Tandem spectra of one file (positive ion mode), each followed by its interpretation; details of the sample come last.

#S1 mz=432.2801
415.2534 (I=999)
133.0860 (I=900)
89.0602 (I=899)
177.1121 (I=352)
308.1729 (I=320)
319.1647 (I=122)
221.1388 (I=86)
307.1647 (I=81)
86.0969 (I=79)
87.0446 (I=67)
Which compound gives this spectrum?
Small ions: 89.0602 C4H9O2+, 87.0446 C4H7O2+, 86.0969 C5H12N+. RT 4.0 min.

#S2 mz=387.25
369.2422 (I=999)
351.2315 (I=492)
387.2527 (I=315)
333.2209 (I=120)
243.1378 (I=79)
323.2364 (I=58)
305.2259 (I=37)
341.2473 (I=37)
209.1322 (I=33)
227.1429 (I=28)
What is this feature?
Unassigned. RT 5.0 min.

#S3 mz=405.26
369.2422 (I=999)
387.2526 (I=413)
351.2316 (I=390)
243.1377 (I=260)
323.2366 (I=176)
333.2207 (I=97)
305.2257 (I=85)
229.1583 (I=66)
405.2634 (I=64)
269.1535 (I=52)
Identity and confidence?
No annotation. RT 5.0 min.

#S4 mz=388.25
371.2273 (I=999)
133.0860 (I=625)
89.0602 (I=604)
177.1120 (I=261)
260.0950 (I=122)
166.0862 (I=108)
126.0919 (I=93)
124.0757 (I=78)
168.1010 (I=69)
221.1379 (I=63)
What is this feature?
Small ions: 126.0919 C7H12NO+, 89.0602 C4H9O2+. RT 4.5 min.

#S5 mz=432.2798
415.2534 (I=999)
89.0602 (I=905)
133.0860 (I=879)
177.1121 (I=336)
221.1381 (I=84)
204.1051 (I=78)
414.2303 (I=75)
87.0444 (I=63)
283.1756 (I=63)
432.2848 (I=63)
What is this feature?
Small ions: 89.0602 C4H9O2+, 87.0444 C4H7O2+. RT 4.3 min.

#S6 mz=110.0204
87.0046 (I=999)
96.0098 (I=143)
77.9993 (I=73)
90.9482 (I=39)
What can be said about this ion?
Probably not a sample metabolite as such: magnesium adduct ion, MgC2H4N3O+. RT 4.5 min.

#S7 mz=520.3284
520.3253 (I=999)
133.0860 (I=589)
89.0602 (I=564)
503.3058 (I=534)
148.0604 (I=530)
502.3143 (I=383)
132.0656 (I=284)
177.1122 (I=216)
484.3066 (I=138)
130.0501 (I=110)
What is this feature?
Small ions: 132.0656 C5H10NO3+, 130.0501 C5H8NO3+, 89.0602 C4H9O2+. RT 4.9 min.

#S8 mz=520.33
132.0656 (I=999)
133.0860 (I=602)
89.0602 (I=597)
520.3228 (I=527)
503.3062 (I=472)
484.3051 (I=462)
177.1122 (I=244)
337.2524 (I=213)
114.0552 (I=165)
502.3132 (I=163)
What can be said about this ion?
Small ions: 132.0656 C5H10NO3+, 114.0552 C5H8NO2+, 89.0602 C4H9O2+. RT 4.7 min.

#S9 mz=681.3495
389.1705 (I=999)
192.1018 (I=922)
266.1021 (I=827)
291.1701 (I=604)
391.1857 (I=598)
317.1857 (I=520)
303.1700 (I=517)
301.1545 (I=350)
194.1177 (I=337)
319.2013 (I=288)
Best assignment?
Unknown. RT 4.6 min.

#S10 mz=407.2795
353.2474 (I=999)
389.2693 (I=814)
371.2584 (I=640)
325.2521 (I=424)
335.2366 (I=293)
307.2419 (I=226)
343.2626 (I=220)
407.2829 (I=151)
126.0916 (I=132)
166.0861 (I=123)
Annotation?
Small ions: 126.0916 C7H12NO+. RT 4.4 min.

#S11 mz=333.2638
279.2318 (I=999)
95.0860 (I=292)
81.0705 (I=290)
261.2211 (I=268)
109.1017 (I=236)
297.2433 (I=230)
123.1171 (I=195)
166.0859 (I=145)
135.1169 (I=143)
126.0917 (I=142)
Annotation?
Small ions: 126.0917 C7H12NO+, 123.1171 C9H15+, 109.1017 C8H13+, 95.0860 C7H11+, 81.0705 C6H9+. RT 4.6 min.

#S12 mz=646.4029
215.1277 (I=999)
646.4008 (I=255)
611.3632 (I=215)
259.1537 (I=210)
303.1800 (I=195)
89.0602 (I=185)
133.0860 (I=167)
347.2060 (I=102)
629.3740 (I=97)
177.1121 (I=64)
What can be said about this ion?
Small ions: 89.0602 C4H9O2+. RT 4.4 min.

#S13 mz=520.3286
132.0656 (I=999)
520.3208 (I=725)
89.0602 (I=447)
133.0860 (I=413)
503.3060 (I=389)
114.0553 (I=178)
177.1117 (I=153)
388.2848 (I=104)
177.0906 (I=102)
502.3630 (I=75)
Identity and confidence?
Small ions: 132.0656 C5H10NO3+, 114.0553 C5H8NO2+, 89.0602 C4H9O2+. RT 4.8 min.

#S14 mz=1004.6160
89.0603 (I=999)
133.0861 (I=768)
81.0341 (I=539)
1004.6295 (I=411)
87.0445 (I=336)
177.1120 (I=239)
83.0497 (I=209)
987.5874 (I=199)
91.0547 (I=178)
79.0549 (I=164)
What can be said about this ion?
Small ions: 133.0861 C6H13O3+, 91.0547 C7H7+, 89.0603 C4H9O2+, 87.0445 C4H7O2+, 83.0497 C5H7O+, 81.0341 C5H5O+, 79.0549 C6H7+. RT 4.0 min.

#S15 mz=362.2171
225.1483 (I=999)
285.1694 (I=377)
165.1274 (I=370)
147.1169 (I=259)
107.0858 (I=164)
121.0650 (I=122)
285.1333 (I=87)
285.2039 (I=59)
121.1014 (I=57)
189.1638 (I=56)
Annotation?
Small ions: 147.1169 C11H15+, 121.1014 C9H13+, 121.0650 C8H9O+, 107.0858 C8H11+. RT 5.2 min.

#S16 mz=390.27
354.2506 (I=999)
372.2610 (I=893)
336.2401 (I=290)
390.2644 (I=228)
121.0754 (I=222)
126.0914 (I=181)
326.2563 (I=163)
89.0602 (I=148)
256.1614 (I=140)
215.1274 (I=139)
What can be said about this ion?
Ion formula probably C24H37O4+. The selected precursor is its M+1 isotope peak. RT 4.5 min.

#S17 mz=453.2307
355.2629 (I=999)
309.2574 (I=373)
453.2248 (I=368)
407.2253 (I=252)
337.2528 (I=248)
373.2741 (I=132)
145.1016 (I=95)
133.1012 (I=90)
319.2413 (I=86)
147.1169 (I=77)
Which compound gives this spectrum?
Small ions: 147.1169 C11H15+, 145.1016 C11H13+, 133.1012 C10H13+. RT 4.7 min.

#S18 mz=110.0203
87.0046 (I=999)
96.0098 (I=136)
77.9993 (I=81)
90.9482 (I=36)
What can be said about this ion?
Probably not a sample metabolite as such: magnesium adduct ion, MgC2H4N3O+. RT 5.2 min.

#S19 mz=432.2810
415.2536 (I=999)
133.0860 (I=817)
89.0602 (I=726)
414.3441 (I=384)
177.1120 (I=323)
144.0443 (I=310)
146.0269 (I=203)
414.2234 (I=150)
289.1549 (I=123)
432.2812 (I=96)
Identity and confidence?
Small ions: 89.0602 C4H9O2+. RT 4.7 min.

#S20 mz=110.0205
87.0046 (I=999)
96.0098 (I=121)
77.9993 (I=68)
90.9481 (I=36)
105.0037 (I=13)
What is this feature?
Probably not a sample metabolite as such: magnesium adduct ion, MgC2H4N3O+. RT 4.4 min.

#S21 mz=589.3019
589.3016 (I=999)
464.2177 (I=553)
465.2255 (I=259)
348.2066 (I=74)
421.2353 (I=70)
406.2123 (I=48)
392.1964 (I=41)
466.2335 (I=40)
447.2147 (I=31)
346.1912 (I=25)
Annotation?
No annotation. RT 4.8 min.

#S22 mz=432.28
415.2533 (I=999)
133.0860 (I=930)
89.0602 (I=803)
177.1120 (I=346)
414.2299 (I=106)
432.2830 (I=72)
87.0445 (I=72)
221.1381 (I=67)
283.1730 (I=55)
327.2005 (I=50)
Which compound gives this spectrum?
Small ions: 89.0602 C4H9O2+, 87.0445 C4H7O2+. RT 4.4 min.

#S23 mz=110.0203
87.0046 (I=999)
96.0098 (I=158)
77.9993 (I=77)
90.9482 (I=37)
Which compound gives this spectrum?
Probably not a sample metabolite as such: magnesium adduct ion, MgC2H4N3O+. RT 5.1 min.

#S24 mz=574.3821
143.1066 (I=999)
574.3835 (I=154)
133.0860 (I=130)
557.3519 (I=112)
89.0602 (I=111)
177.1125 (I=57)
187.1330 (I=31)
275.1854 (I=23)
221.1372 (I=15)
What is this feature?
Small ions: 89.0602 C4H9O2+. RT 5.0 min.

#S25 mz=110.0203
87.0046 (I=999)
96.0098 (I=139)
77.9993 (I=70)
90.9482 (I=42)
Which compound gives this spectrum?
Probably not a sample metabolite as such: magnesium adduct ion, MgC2H4N3O+. RT 5.0 min.

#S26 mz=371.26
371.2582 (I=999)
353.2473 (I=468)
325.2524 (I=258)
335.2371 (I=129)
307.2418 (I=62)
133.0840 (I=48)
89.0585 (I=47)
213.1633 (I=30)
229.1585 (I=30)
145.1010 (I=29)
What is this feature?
Small ions: 145.1010 C11H13+. RT 4.7 min.

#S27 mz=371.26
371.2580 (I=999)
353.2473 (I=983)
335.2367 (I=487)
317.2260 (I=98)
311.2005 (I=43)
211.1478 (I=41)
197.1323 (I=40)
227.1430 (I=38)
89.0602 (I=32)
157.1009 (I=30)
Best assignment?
Unknown. RT 4.9 min.

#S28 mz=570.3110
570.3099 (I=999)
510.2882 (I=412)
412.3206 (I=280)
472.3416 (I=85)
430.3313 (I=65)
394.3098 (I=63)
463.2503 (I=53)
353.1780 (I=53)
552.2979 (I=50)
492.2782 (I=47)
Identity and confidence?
No confident match or formula. RT 4.4 min.

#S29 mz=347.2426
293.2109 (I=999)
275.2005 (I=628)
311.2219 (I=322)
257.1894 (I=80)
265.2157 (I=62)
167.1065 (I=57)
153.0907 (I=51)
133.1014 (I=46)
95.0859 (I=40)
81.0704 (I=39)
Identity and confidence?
No annotation. RT 4.6 min.

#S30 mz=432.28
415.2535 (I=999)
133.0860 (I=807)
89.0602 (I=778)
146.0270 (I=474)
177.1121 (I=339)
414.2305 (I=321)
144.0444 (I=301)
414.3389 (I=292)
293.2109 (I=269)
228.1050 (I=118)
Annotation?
Small ions: 89.0602 C4H9O2+. RT 4.6 min.

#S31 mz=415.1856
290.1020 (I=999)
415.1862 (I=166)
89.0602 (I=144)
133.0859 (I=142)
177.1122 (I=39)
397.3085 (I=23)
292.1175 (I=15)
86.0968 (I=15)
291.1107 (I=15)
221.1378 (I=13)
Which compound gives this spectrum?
Small ions: 89.0602 C4H9O2+. RT 4.5 min.

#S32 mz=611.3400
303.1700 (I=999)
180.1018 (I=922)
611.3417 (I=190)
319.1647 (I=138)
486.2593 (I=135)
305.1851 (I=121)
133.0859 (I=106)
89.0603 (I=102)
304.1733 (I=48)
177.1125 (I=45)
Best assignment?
Small ions: 89.0603 C4H9O2+. RT 4.5 min.

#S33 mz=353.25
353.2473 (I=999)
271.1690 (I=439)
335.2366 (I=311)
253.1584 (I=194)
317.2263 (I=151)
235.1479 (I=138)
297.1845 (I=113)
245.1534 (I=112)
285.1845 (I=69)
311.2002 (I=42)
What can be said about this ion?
Unknown. RT 4.9 min.

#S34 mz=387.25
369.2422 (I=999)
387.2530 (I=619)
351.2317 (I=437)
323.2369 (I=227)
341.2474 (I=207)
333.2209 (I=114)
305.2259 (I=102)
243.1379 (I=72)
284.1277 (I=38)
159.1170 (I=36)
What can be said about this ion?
No annotation. RT 4.7 min.

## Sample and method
Sample origin: Homo sapiens
Mass spectrometer: Q Exactive
Method: Q Exactive
Material: feces
Title: AMG SeedGrant
Accession: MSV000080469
